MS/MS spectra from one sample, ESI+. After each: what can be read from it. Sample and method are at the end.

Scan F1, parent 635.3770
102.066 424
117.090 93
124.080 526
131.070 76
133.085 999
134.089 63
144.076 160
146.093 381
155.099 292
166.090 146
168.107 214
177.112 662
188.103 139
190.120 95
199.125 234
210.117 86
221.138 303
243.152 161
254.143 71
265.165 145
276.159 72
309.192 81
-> [M+H]+ of C28H58O15; probably HO-PEG14-OH, OCCOCCOCCOCCOCCOCCOCCOCCOCCOCCOCCOCCOCCOCCO or a near isomer. Confidence 0.88. It comes off at 456 s.
Candidates for C28H58O15 [M+H]+, with the chance of each: HO-PEG14-OH, OCCOCCOCCOCCOCCOCCOCCOCCOCCOCCOCCOCCOCCOCCO (0.43); other (0.57)

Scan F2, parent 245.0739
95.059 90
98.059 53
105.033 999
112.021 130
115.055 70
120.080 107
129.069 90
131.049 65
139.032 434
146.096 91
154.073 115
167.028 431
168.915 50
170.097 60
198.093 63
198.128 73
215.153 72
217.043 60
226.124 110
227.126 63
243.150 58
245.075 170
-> Ranked ion formulas (unconfirmed): C13H13N2OS+ (score 0.11, explains 73%). Neutral losses: C6H6 to 167.028. It comes off at 486 s.

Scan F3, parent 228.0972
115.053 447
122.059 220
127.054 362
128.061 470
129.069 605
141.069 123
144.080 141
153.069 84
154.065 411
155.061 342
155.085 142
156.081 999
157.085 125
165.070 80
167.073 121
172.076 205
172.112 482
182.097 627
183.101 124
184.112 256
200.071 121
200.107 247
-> Ion C14H14NO2+, likely [M+H]+ of C14H13NO2; structure open. Confidence 0.83. It comes off at 489 s.

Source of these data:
Source: Photorhabdus or Xenorhabdus
MS platform: impact
Preparation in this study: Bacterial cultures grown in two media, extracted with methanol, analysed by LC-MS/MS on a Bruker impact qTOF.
Extract: methanol
Material: bacterial culture extract
Method: Bruker impact qTOF LC-MS/MS
Project: PhotoXeno Thai screen
